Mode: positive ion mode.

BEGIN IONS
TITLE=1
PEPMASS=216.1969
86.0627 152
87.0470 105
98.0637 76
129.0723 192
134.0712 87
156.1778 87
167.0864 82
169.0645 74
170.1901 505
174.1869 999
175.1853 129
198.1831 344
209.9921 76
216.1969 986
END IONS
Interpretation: Ion formula probably C12H26NO2+. This spectrum alone may not be enough to confirm it. Elutes at 202 s.

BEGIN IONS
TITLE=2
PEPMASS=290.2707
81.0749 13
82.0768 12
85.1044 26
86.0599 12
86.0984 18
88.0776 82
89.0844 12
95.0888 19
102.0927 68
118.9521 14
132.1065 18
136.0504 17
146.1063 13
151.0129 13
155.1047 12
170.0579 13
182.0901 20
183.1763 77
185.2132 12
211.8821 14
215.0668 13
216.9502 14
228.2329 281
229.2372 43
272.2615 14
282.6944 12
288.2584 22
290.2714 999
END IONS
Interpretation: Ion formula probably C16H36NO3+. (p = 0.59). Elutes at 203 s.
Peak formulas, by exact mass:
  86.0599: C4H8NO+
  102.0927: C5H12NO+
  228.2329: C14H30NO+
  272.2615: C16H34NO2+
  290.2714: C16H36NO3+ precursor

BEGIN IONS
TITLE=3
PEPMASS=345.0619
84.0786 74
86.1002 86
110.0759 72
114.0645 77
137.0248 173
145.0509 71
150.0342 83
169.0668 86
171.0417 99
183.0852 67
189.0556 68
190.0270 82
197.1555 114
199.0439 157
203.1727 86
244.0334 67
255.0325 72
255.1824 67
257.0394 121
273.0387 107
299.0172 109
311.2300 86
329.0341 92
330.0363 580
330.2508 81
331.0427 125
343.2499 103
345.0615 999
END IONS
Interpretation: Ion formula probably C17H13O8+. Elutes at 203 s.

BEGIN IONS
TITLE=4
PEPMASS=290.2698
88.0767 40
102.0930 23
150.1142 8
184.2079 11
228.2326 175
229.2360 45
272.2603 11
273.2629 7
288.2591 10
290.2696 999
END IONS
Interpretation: C16H36NO3+; most likely C16H35NO3 as [M+H]+. No structure assigned. (p = 0.78). Elutes at 204 s.
Chance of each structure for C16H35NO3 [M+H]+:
  23% N,N-bis(2-hydroxyethyl)dodecan-1-amine oxide, CCCCCCCCCCCC[N+]([O-])(CCO)CCO
  21% 2-[decyl-[2-(2-hydroxyethoxy)ethyl]amino]ethanol, CCCCCCCCCCN(CCO)CCOCCO
  5% 1-[bis(2-hydroxyethyl)amino]dodecan-2-ol, CCCCCCCCCCC(O)CN(CCO)CCO
  51% none of these
Peak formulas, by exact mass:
  88.0767: C4H10NO+
  150.1142: C6H16NO3+
  184.2079: C12H26N+
  228.2326: C14H30NO+
  272.2603: C16H34NO2+
  290.2696: C16H36NO3+ precursor

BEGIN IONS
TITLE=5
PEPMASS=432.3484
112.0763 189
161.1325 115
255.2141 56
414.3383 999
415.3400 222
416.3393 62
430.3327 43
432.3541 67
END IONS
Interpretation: Ion formula probably C27H46NO3+. This scan alone may not settle the call. (p = 0.89). Elutes at 204 s.
Peak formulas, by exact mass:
  112.0763: C6H10NO+
  161.1325: C12H17+
  414.3383: C27H44NO2+
  432.3541: C27H46NO3+ precursor

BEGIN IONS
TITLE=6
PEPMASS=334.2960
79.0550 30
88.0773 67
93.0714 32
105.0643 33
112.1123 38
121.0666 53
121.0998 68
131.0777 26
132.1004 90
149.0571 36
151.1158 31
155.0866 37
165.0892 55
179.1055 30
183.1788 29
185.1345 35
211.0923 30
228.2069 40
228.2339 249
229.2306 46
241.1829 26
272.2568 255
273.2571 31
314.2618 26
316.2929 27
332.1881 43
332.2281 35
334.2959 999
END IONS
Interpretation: Ion formula probably C18H40NO4+. This scan alone may not settle the call. Elutes at 205 s.

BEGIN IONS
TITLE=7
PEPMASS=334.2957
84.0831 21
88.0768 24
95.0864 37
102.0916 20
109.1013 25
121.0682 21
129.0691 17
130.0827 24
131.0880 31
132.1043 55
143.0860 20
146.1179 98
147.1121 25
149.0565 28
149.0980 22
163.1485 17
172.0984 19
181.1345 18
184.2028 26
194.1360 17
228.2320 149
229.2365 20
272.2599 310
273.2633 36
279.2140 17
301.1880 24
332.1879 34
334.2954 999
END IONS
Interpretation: Ion formula probably C18H40NO4+. (p = 0.80). Elutes at 206 s.
Peak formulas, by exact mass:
  88.0768: C4H10NO+
  95.0864: C7H11+
  102.0916: C5H12NO+
  109.1013: C8H13+
  146.1179: C7H16NO2+
  163.1485: C12H19+
  272.2599: C16H34NO2+
  334.2954: C18H40NO4+ precursor

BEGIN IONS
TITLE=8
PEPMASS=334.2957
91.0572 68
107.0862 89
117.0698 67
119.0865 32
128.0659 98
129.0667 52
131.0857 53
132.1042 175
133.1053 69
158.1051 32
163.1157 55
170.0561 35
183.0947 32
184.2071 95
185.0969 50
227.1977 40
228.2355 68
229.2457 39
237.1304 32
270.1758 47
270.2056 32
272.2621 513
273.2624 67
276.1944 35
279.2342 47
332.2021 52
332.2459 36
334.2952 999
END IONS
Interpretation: Ion formula probably C18H40NO4+. This scan alone may not settle the call. Elutes at 207 s.

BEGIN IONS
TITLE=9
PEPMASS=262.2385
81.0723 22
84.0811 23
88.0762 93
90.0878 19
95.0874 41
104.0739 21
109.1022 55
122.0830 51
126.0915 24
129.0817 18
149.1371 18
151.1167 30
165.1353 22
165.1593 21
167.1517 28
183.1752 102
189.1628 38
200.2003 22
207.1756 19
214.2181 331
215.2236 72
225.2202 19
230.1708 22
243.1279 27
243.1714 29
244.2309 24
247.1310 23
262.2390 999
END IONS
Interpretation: C14H32NO3+; most likely C14H31NO3 as [M+H]+. No structure assigned. (p = 0.76). Elutes at 208 s.
Peak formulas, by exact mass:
  84.0811: C5H10N+
  88.0762: C4H10NO+
  109.1022: C8H13+
  126.0915: C7H12NO+
  183.1752: C12H23O+
  214.2181: C13H28NO+
  262.2390: C14H32NO3+ precursor

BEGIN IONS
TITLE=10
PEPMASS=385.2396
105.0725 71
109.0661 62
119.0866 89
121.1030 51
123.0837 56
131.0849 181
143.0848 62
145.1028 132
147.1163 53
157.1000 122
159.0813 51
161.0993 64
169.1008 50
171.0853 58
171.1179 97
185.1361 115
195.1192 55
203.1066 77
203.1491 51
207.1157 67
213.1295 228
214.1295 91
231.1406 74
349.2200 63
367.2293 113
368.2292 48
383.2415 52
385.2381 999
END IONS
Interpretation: Ion formula probably C24H33O4+. Elutes at 209 s.

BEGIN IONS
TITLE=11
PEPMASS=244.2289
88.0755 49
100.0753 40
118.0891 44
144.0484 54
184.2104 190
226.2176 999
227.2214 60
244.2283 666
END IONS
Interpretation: Ion formula probably C14H30NO2+. Another ion of the same compound would help confirm this. (p = 0.69). Elutes at 209 s.
Peak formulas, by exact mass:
  88.0755: C4H10NO+
  100.0753: C5H10NO+
  226.2176: C14H28NO+
  244.2283: C14H30NO2+ precursor

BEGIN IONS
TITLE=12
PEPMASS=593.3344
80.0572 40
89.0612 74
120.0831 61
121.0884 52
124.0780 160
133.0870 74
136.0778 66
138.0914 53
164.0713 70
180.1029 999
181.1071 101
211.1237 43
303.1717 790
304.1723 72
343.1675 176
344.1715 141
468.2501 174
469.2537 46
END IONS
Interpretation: [M+H]+ of C33H44N4O6; best candidate, uncertain: Urobilinogen, CCC1=C(C)C(Cc2[nH]c(Cc3[nH]c(CC4NC(=O)C(C)=C4CC)c(C)c3CCC(=O)O)c(CCC(=O)O)c2C)NC1=O. Likely class: Tetrapyrroles and derivatives. (p = 0.69). Elutes at 209 s.
Chance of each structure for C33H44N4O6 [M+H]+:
  69% Urobilinogen, CCC1=C(C)C(Cc2[nH]c(Cc3[nH]c(CC4NC(=O)C(C)=C4CC)c(C)c3CCC(=O)O)c(CCC(=O)O)c2C)NC1=O
  6% CCC1=C(C)C(Cc2[nH]c(Cc3[nH]c(CC4NC(=O)C(CC)=C4C)c(C)c3CCC(=O)O)c(CCC(=O)O)c2C)NC1=O
  25% none of these
Peak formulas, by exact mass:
  138.0914: C8H12NO+
  164.0713: C9H10NO2+
  180.1029: C10H14NO2+
  211.1237: C14H15N2+
  303.1717: C17H23N2O3+
  343.1675: C19H23N2O4+
  344.1715: C14H24N4O6+•
  468.2501: C26H34N3O5+

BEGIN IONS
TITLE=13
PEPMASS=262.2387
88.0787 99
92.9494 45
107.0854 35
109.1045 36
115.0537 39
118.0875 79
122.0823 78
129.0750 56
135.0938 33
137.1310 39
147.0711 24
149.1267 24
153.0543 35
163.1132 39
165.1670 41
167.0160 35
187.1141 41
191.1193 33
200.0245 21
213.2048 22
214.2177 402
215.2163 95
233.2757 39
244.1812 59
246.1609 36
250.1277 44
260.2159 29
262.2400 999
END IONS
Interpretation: Ion formula probably C14H32NO3+. (p = 0.68). Elutes at 210 s.
Peak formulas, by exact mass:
  107.0854: C8H11+
  118.0875: C5H12NO2+
  122.0823: C4H12NO3+
  214.2177: C13H28NO+
  262.2400: C14H32NO3+ precursor

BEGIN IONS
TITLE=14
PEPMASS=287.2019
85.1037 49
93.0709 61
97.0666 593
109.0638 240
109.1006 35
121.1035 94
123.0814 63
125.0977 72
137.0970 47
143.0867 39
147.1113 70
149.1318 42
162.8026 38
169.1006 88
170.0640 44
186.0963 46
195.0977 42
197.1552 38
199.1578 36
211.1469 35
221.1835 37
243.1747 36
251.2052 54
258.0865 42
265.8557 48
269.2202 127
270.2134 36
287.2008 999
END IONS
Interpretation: Composition C19H27O2+; not identified further. Elutes at 213 s.

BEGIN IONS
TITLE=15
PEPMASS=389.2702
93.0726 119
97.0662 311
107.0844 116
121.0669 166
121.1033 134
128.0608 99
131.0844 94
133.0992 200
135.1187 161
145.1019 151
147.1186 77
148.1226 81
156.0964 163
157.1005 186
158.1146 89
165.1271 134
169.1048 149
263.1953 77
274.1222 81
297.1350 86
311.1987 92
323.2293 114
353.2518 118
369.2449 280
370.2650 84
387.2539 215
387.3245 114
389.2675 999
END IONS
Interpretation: Neutral losses: 2 H2O to 353.2518. Fragments with one fitting formula: 147.1186 C11H15+, 145.1019 C11H13+, 97.0662 C6H9O+. Elutes at 216 s.

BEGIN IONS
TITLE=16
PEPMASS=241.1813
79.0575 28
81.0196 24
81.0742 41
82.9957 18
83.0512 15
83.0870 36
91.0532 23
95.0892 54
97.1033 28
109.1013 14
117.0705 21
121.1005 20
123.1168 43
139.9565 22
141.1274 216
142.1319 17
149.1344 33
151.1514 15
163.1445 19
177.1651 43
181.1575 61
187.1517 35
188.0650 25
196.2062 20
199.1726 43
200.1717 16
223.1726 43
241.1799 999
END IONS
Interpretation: Ion formula probably C14H25O3+. Elutes at 217 s.

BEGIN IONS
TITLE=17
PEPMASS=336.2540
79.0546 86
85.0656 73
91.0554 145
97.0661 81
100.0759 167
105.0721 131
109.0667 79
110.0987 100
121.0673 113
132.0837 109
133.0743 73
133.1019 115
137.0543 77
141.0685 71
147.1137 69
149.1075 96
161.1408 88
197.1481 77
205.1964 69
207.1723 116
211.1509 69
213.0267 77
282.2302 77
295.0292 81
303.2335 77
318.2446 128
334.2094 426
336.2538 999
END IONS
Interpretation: Composition C20H34NO3+; not identified further. Elutes at 217 s.

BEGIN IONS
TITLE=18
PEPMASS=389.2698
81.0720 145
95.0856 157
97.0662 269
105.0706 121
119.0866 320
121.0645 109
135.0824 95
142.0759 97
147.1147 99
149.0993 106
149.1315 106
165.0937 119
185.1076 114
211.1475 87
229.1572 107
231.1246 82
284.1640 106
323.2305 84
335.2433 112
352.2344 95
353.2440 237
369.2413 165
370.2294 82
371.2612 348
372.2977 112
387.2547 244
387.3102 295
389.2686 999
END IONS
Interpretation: Composition C24H37O4+; not identified further. Elutes at 217 s.

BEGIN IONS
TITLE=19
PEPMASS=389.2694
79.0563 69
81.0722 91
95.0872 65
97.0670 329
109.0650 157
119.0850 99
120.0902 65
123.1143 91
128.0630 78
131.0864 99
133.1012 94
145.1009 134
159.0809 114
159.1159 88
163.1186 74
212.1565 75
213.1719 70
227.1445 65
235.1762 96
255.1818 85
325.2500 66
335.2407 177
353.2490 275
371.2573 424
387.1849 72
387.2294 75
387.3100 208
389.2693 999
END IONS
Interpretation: Composition C24H37O4+; not identified further. Elutes at 218 s.

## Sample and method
Sample origin: Homo sapiens
Instrument: maXis
Preparation in this study: Fecal extracts analysed by untargeted LC-MS/MS on a Bruker maXis qTOF mass spectrometer.
Run details: method: maXis qTOF LC-MS/MS; material: feces; plant types per week: fewer than 5
Data set: Feature-Based Molecular Networking Workshop - American Gut subset with metadata for plant consumption
Tags: AMG, workshop, feature-based molecular networking
